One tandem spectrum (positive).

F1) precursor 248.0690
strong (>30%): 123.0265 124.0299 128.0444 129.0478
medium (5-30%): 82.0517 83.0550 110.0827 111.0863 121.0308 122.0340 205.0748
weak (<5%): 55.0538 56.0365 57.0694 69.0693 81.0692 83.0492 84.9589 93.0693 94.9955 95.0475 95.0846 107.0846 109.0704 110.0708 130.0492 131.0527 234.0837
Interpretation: Tentatively tinidazole, CCS(=O)(=O)CCn1c([N+](=O)[O-])cnc1C (C8H13N3O4S, [M+H]+). Estimated probability 0.56. RT 431 s.
Possible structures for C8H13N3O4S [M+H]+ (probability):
  tinidazole, CCS(=O)(=O)CCn1c([N+](=O)[O-])cnc1C, p=0.56
  something else, p=0.44
Annotated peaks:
  129.0478 = C5H9N2S+
  128.0444 = C4H6N3O2+
  122.0340 = C5H4N3O+
  121.0308 = C4H9O2S+

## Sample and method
Organism: Homo sapiens
Mass spectrometer: Orbitrap Fusion Lumos
Preparation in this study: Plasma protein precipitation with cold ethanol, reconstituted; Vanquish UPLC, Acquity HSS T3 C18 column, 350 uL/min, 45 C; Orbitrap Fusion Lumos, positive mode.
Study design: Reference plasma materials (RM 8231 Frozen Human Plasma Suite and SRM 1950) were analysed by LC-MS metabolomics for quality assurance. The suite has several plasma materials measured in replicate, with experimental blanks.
Material: plasma (NIST RM 8231 suite)
Extract: cold ethanol protein precipitation
Method: C18 HSS T3, positive mode
Group: suite 3 material C
Title: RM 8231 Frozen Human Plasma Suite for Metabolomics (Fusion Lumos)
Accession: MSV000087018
